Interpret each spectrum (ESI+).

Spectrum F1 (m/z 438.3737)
**high, > 30 %** 45.0334 [C2H5O+] / 89.0587 / 133.0847 / 239.1475 [C10H23O6+]
**mid, 5–30 %** 45.0473 / 61.0125 / 69.0458 / 93.0344 [C6H5O+] / 99.0627 / 144.0511 / 177.1344 / 199.1502 / 240.1584 / 422.3556
Which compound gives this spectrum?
Tentative composition C23H52NO6+. This scan alone may not settle the call. (p = 0.68). RT = 1371 s.
Structure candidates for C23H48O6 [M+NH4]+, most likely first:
2-[2-[2-[2-(2-tridecoxyethoxy)ethoxy]ethoxy]ethoxy]ethanol, CCCCCCCCCCCCCOCCOCCOCCOCCOCCO 0.24
CCCCCCCCCC(CCC)OCCOCCOCCOCCOCCO 0.03
other 0.73

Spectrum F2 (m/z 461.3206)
**high, > 30 %** 167.0696 [C9H11O3+]
**mid, 5–30 %** 81.0693 [C6H9+] / 85.0856 / 105.0675 / 109.1037 / 132.0931 / 146.0700 / 165.0555 [C9H9O3+] / 165.0914 [C10H13O2+] / 175.0738 [C11H11O2+] / 188.0802 / 263.0576 / 297.2769 [C19H37O2+] / 315.2265
What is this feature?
Tentative composition C28H45O5+. This scan alone may not settle the call. (p = 0.77). RT = 1223 s

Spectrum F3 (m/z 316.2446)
**high, > 30 %** 116.0698 [C5H10NO2+]
**mid, 5–30 %** 45.0323 [C2H5O+] / 57.0691 [C4H9+] / 70.0657 [C4H8N+] / 99.9023 / 106.0850 [C4H12NO2+] / 108.9980 / 117.0481 / 132.1134 / 133.8488 / 134.0787 / 256.2129
**low, ≤ 5 %** 58.0721 / 97.1005 [C7H13+]
Annotation?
Tentative composition C17H34NO4+. (p = 0.72). RT = 1122 s

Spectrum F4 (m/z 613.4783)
**high, > 30 %** 95.0856 [C7H11+] / 147.1164 [C11H15+] / 613.4817 [precursor]
**mid, 5–30 %** 67.0551 [C5H7+] / 81.0688 [C6H9+] / 83.0851 [C6H11+] / 93.0688 [C7H9+] / 107.0832 / 109.1022 [C8H13+] / 119.0843 [C9H11+] / 133.0986 / 145.1025 / 177.1644 [C13H21+] / 337.2740 [C21H37O3+]
What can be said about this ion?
Likely formula C39H64O5 ([M+H]+, ion C39H65O5+). Likely class: Glycerolipids. (p = 0.83). RT = 1335 s

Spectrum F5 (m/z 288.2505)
**high, > 30 %** 88.0756 [C4H10NO+] / 106.0859 [C4H12NO2+]
**mid, 5–30 %** 57.0699 [C4H9+] / 70.0646 [C4H8N+] / 71.0836 / 85.1026 / 152.9566 / 183.1782 / 208.8802 / 227.2009 [C14H27O2+] / 254.9270
**low, ≤ 5 %** 95.0833 / 235.8875 / 288.2477
Identity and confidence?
[M+H]+ of C16H33NO3; a weak lead is Lauryl diethanolamide, CCCCCCCCCCCC(=O)N(CCO)CCO or something close to it. Likely class: Fatty Acyls. This scan alone may not settle the call. (p = 0.62). RT = 965 s.
Structure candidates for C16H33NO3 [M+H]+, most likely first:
Lauryl diethanolamide, CCCCCCCCCCCC(=O)N(CCO)CCO 0.62
other 0.38

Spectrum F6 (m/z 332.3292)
**high, > 30 %** 119.0848 [C9H11+]
**mid, 5–30 %** 45.0326 / 58.0641 [C3H8N+] / 89.0604 / 91.0542 [C7H7+] / 119.0268 / 212.2307 / 332.3268 [precursor]
**low, ≤ 5 %** 116.9802
Which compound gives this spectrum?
Likely formula C23H42N ([M]+, ion C23H42N+). (p = 0.87). RT = 994 s.
Structure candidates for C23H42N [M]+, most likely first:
dodecyl-[(4-ethylphenyl)methyl]-dimethylazanium, CCCCCCCCCCCC[N+](C)(C)Cc1ccc(CC)cc1 0.62
other 0.38

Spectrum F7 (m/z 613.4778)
**high, > 30 %** 109.1011 [C8H13+] / 119.0858 [C9H11+] / 613.4863 [precursor]
**mid, 5–30 %** 81.0699 [C6H9+] / 95.0856 [C7H11+] / 117.0673 / 121.1007 [C9H13+] / 123.1169 [C9H15+] / 133.0984 / 145.1015 [C11H13+] / 173.1344 / 189.1652 / 233.2432 / 261.2195 [C18H29O+]
Identity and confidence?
Tentative composition C39H65O5+. RT = 1336 s

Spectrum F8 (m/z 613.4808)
**high, > 30 %** 81.0694 [C6H9+] / 95.0849 [C7H11+] / 109.1006 [C8H13+] / 613.4835 [precursor]
**mid, 5–30 %** 69.0695 [C5H9+] / 107.0855 [C8H11+] / 121.1003 [C9H13+] / 123.1162 [C9H15+] / 135.1156 [C10H15+] / 145.1001 [C11H13+] / 147.1170 [C11H15+] / 161.1314 [C12H17+] / 255.2096 [C19H27+] / 335.2542
What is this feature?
Likely formula C39H64O5 ([M+H]+, ion C39H65O5+). (p = 0.80). RT = 1343 s

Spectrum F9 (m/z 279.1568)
**high, > 30 %** 57.0699 [C4H9+] / 149.0229 [C8H5O3+]
**mid, 5–30 %** 67.0534 [C5H7+] / 69.0764 / 70.0711 / 93.0340 [C6H5O+] / 95.0837 / 96.9452 / 109.1030 / 121.0291 [C7H5O2+] / 121.0530 / 123.0808 [C8H11O+] / 149.0442 / 150.0281
Identity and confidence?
Likely formula C16H22O4 ([M+H]+, ion C16H23O4+). Likely class: Benzene and substituted derivatives. (p = 0.90). RT = 1210 s.
Structure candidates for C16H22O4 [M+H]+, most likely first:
Butyl isobutyl phthalate, CCCCOC(=O)c1ccccc1C(=O)OCC(C)C 0.04
Dibutyl phthalate, CCCCOC(=O)c1ccccc1C(=O)OCCCC 0.03
Diisobutyl phthalate, CC(C)COC(=O)c1ccccc1C(=O)OCC(C)C 0.03
other 0.90

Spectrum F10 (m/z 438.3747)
**high, > 30 %** 45.0329 [C2H5O+] / 89.0595 / 133.0850 / 239.1488 [C10H23O6+]
**mid, 5–30 %** 85.0641 [C5H9O+] / 87.0417 / 95.0856 [C7H11+] / 113.1336 / 117.0697 [C9H9+] / 127.1264 / 171.1464 / 172.1541 / 177.1109 / 196.1270
What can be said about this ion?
Tentative composition C23H52NO6+. This scan alone may not settle the call. (p = 0.73). RT = 1375 s.
Structure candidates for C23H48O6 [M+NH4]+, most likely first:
2-[2-[2-[2-(2-tridecoxyethoxy)ethoxy]ethoxy]ethoxy]ethanol, CCCCCCCCCCCCCOCCOCCOCCOCCOCCO 0.22
other 0.78

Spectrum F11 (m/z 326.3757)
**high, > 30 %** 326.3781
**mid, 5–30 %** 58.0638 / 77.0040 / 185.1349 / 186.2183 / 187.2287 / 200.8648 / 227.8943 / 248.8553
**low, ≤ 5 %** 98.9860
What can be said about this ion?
[M]+ of C22H48N; a weak lead is Didecyl-dimethylammonium, CCCCCCCCCC[N+](C)(C)CCCCCCCCCC or something close to it. RT = 1071 s

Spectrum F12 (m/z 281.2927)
**high, > 30 %** 97.0755 [C5H9N2+] / 281.2945 [precursor]
**mid, 5–30 %** 70.0522 / 84.0679 / 98.0821 / 111.0925 [C6H11N2+] / 139.1238 [C8H15N2+] / 151.1466 [C11H19+] / 153.0556 / 182.1727 / 195.1888 / 200.8783 / 204.1820 / 241.9199
Annotation?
Tentative composition C18H37N2+. This scan alone may not settle the call. (p = 0.82). RT = 949 s

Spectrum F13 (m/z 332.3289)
**high, > 30 %** 119.0845 [C9H11+]
**mid, 5–30 %** 91.0536 [C7H7+] / 93.0705 [C7H9+] / 95.0592 / 111.1162 [C8H15+] / 115.0545 / 117.0693 [C9H9+] / 119.1398 / 177.9339 / 197.1026 / 213.2428 / 226.2224 / 308.8733 / 332.3268 [precursor]
Annotation?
[M]+ of C23H42N; a weak lead is dodecyl-[(4-ethylphenyl)methyl]-dimethylazanium, CCCCCCCCCCCC[N+](C)(C)Cc1ccc(CC)cc1 or something close to it. Likely class: Benzene and substituted derivatives. This scan alone may not settle the call. (p = 0.67). RT = 993 s.
Structure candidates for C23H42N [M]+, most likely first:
dodecyl-[(4-ethylphenyl)methyl]-dimethylazanium, CCCCCCCCCCCC[N+](C)(C)Cc1ccc(CC)cc1 0.67
other 0.33

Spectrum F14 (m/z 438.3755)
**high, > 30 %** 45.0335 [C2H5O+] / 89.0602 / 133.0870 / 239.1482 [C10H23O6+]
**mid, 5–30 %** 57.0685 [C4H9+] / 97.0979 / 121.0997 [C9H13+] / 147.1155 [C11H15+] / 152.9193 / 177.1086 / 239.0762 / 240.1469 / 397.3428 / 421.3688
Which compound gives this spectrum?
Tentative composition C23H52NO6+. (p = 0.70). RT = 1372 s.
Structure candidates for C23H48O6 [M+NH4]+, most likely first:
2-[2-[2-[2-(2-tridecoxyethoxy)ethoxy]ethoxy]ethoxy]ethanol, CCCCCCCCCCCCCOCCOCCOCCOCCOCCO 0.39
CCCCCCCCCC(CCC)OCCOCCOCCOCCOCCO 0.03
CCCCCCCC(CCCCC)OCCOCCOCCOCCOCCO 0.03
other 0.55

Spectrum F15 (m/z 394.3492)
**high, > 30 %** 45.0329 [C2H5O+] / 89.0599 / 133.0860 / 195.1223 [C8H19O5+]
**mid, 5–30 %** 57.0700 [C4H9+] / 125.9843 / 134.0861 / 136.9388 / 148.9443 / 150.0246 / 177.1119 / 184.0470 / 195.1580 / 196.1260
What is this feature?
Likely formula C21H44O5 ([M+NH4]+, ion C21H48NO5+). Likely class: Organooxygen compounds. This scan alone may not settle the call. (p = 0.89). RT = 1376 s.
Structure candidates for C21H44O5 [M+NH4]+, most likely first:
2-[2-[2-(2-tridecoxyethoxy)ethoxy]ethoxy]ethanol, CCCCCCCCCCCCCOCCOCCOCCOCCO 0.14
CCCCCCCCCCCC(C)OCCOCCOCCOCCO (in silico) 0.03
other 0.83

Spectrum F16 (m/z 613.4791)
**high, > 30 %** 613.4841 [precursor]
**mid, 5–30 %** 81.0694 [C6H9+] / 93.0710 / 95.0857 [C7H11+] / 109.1008 [C8H13+] / 119.0853 [C9H11+] / 121.1006 [C9H13+] / 123.1157 [C9H15+] / 131.0852 [C10H11+] / 133.1010 [C10H13+] / 135.1177 [C10H15+] / 147.1173 [C11H15+] / 149.1314 [C11H17+] / 337.2716 [C21H37O3+]
Identity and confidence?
Likely formula C39H64O5 ([M+H]+, ion C39H65O5+). (p = 0.93). RT = 1356 s

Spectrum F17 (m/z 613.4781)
**high, > 30 %** 95.0853 [C7H11+] / 613.4812 [precursor]
**mid, 5–30 %** 45.0321 / 81.0695 [C6H9+] / 89.0596 / 107.0856 [C8H11+] / 119.0841 [C9H11+] / 121.1000 [C9H13+] / 123.1156 [C9H15+] / 135.1172 [C10H15+] / 177.1597 / 187.1103 [C13H15O+] / 259.2029 / 415.2547
What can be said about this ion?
Tentative composition C39H65O5+. (p = 0.77). RT = 1368 s

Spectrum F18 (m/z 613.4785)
**high, > 30 %** 613.4836 [precursor]
**mid, 5–30 %** 67.0544 [C5H7+] / 81.0689 [C6H9+] / 95.0835 / 105.0691 [C8H9+] / 109.1000 [C8H13+] / 119.0838 / 121.1015 [C9H13+] / 133.1029 / 147.1184 / 149.1322 [C11H17+] / 159.1164 [C12H15+] / 185.1313 [C14H17+] / 261.2210 [C18H29O+]
Annotation?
Tentative composition C39H65O5+. RT = 1343 s

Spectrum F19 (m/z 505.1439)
**high, > 30 %** 343.0962
**mid, 5–30 %** 315.0854 [C17H15O6+] / 344.1015 / 345.1037
**low, ≤ 5 %** 152.1398 / 288.1079 / 293.8291 / 300.8651 / 302.0891 / 343.1668 [C19H23N2O4+] / 344.0168 / 373.8188 / 374.0090 / 505.1416 [precursor]
Best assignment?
Likely formula C23H24N2O11 ([M+H]+, ion C23H25N2O11+). This scan alone may not settle the call. (p = 0.73). RT = 851 s.
Structure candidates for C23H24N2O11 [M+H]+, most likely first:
O=C(O)c1cc(C=CN2CCc3cc(OC4OC(CO)C(O)C(O)C4O)c(O)cc32)cc(C(=O)O)n1 0.09
O=C(O)c1cc(C=CN2c3cc(O)c(OC4OC(CO)C(O)C(O)C4O)cc3CC2C(=O)O)ccn1 0.08
other 0.83

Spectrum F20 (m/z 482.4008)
**high, > 30 %** 89.0588 / 283.1748 [C12H27O7+]
**mid, 5–30 %** 45.0329 [C2H5O+] / 66.0901 / 71.0886 / 85.1009 [C6H13+] / 132.8809 / 133.0867 / 177.1115 / 195.1247 / 284.1767 / 466.3811 / 482.4076 [precursor]
**low, ≤ 5 %** 87.0553
Best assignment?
Likely formula C25H52O7 ([M+NH4]+, ion C25H56NO7+). (p = 0.82). RT = 1371 s.
Structure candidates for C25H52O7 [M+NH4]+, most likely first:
CCCCCCCCCCCCCOCCOCCOCCOCCOCCOCCO 0.12
CCCCCCCCCCCC(C)OCCOCCOCCOCCOCCOCCO (in silico) 0.07
other 0.81

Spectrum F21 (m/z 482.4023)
**high, > 30 %** 45.0327 [C2H5O+] / 89.0587 / 133.0841 / 283.1755 [C12H27O7+]
**mid, 5–30 %** 46.0363 / 107.0726 / 177.1137 / 179.0296 / 195.1057 / 195.1243 / 221.1344 / 283.0962 / 283.2358 / 284.1783
Best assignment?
Ion formula C25H56NO7+; adduct and structure open. Likely class: Organooxygen compounds. This scan alone may not settle the call. (p = 0.94). RT = 1372 s

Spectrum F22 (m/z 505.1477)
**high, > 30 %** 343.0951
**mid, 5–30 %** 344.1019 / 345.1042 [C14H19NO9+•]
**low, ≤ 5 %** 69.0331 [C4H5O+] / 206.8419 / 210.9927 / 218.0556 / 315.0977 / 326.0977 / 339.9321 / 344.1505 [C19H22NO5+] / 344.9890 / 418.9745 / 450.7173
Best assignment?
Tentative composition C23H25N2O11+. This scan alone may not settle the call. (p = 0.72). RT = 851 s.
Structure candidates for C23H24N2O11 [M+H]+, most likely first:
O=C(O)c1cc(C=CN2CCc3cc(OC4OC(CO)C(O)C(O)C4O)c(O)cc32)cc(C(=O)O)n1 0.07
O=C(O)c1cc(C=CN2c3cc(O)c(OC4OC(CO)C(O)C(O)C4O)cc3CC2C(=O)O)ccn1 0.06
other 0.87

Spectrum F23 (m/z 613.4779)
**high, > 30 %** 613.4841 [precursor]
**mid, 5–30 %** 79.0547 [C6H7+] / 81.0692 [C6H9+] / 95.0846 [C7H11+] / 97.0639 [C6H9O+] / 109.1014 [C8H13+] / 119.0830 / 121.1016 [C9H13+] / 133.1003 [C10H13+] / 135.1177 [C10H15+] / 147.1158 [C11H15+] / 161.1317 [C12H17+] / 259.2050 [C18H27O+] / 335.2552 [C21H35O3+]
What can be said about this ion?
Likely formula C39H64O5 ([M+H]+, ion C39H65O5+). (p = 0.74). RT = 1355 s

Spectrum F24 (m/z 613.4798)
**high, > 30 %** 81.0684 [C6H9+] / 95.0839 / 121.1014 [C9H13+] / 123.1162 [C9H15+] / 613.4834 [precursor]
**mid, 5–30 %** 97.1015 [C7H13+] / 109.1034 / 131.0876 / 133.1015 [C10H13+] / 147.1159 [C11H15+] / 159.1170 [C12H15+] / 165.1648 / 175.1469 [C13H19+] / 177.1629 [C13H21+]
What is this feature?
Likely formula C39H64O5 ([M+H]+, ion C39H65O5+). Likely class: Glycerolipids. (p = 0.83). RT = 1335 s

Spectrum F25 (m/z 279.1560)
**high, > 30 %** 57.0704 [C4H9+] / 149.0234 [C8H5O3+]
**mid, 5–30 %** 57.0601 / 57.0850 / 79.0533 [C6H7+] / 83.0847 [C6H11+] / 107.0855 [C8H11+] / 108.0588 / 121.0264 / 149.0500 / 167.0373 / 168.1341 / 197.9087
**low, ≤ 5 %** 97.1036
What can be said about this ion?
Likely formula C16H22O4 ([M+H]+, ion C16H23O4+). Likely class: Benzene and substituted derivatives. This scan alone may not settle the call. (p = 0.85). RT = 1209 s.
Structure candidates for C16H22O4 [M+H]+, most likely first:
Dibutyl phthalate, CCCCOC(=O)c1ccccc1C(=O)OCCCC 0.06
Octyl hydrogen phthalate, CCCCCCCCOC(=O)c1ccccc1C(=O)O 0.04
Diisobutyl phthalate, CC(C)COC(=O)c1ccccc1C(=O)OCC(C)C 0.03
other 0.87

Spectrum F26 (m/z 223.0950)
**high, > 30 %** 149.0221 [C8H5O3+] / 177.0552 [C10H9O3+]
**mid, 5–30 %** 65.0392 [C5H5+] / 96.9394 / 111.0422 / 121.0345 / 141.9562 / 149.0620 / 150.0264 / 151.0233 / 158.9676 / 166.0529 / 168.0368 / 207.1855
Which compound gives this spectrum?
Likely formula C12H14O4 ([M+H]+, ion C12H15O4+). Likely class: Benzene and substituted derivatives. (p = 0.89). RT = 850 s.
Structure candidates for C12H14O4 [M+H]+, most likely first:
Diethyl phthalate, CCOC(=O)c1ccccc1C(=O)OCC 0.33
Monobutyl phthalate, CCCCOC(=O)c1ccccc1C(=O)O 0.07
other 0.60

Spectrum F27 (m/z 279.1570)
**high, > 30 %** 57.0699 [C4H9+] / 149.0236 [C8H5O3+]
**mid, 5–30 %** 95.0861 [C7H11+] / 121.0280 [C7H5O2+] / 121.0403 / 150.0260 / 167.0383
**low, ≤ 5 %** 117.9779 / 123.1153 / 137.9180 / 168.0338 / 182.1871 / 195.9169 / 201.0476
Best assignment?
Likely formula C16H22O4 ([M+H]+, ion C16H23O4+). Likely class: Benzene and substituted derivatives. This scan alone may not settle the call. (p = 0.91). RT = 1210 s.
Structure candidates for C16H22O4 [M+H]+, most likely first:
Dibutyl phthalate, CCCCOC(=O)c1ccccc1C(=O)OCCCC 0.32
O=C1CCC2(CC1)OOC1(O2)C2CC3CC(C2)CC1C3 0.13
Diisobutyl phthalate, CC(C)COC(=O)c1ccccc1C(=O)OCC(C)C 0.09
Octyl hydrogen phthalate, CCCCCCCCOC(=O)c1ccccc1C(=O)O 0.03
MEHP, CCCCC(CC)COC(=O)c1ccccc1C(=O)O 0.03
other 0.40

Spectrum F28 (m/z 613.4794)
**high, > 30 %** 121.1010 [C9H13+] / 613.4783 [precursor]
**mid, 5–30 %** 69.0708 [C5H9+] / 81.0700 [C6H9+] / 109.0993 / 133.1025 / 147.1167 [C11H15+] / 149.0953 [C10H13O+] / 161.1334 [C12H17+] / 173.1311 [C13H17+] / 201.1603 / 261.2188 [C18H29O+] / 313.2526 [C22H33O+] / 335.2554 [C21H35O3+]
Identity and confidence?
Likely formula C39H64O5 ([M+H]+, ion C39H65O5+). Likely class: Glycerolipids. (p = 0.93). RT = 1368 s

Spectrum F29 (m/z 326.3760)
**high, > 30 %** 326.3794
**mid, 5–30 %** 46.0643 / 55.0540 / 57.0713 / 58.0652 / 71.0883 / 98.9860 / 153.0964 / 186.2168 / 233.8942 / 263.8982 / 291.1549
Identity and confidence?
Ion formula C22H48N+; adduct and structure open. This scan alone may not settle the call. RT = 1072 s

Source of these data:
Organism: Nepenthes x ventrata
Mass spectrometer: Bruker Daltonics maXis series
Extract: polar (methanol buffer)
Time: 72 h
Method: diluted 1:10 injection, positive mode
Material: leaf blade
Treatment: fed Drosophila melanogaster
Title: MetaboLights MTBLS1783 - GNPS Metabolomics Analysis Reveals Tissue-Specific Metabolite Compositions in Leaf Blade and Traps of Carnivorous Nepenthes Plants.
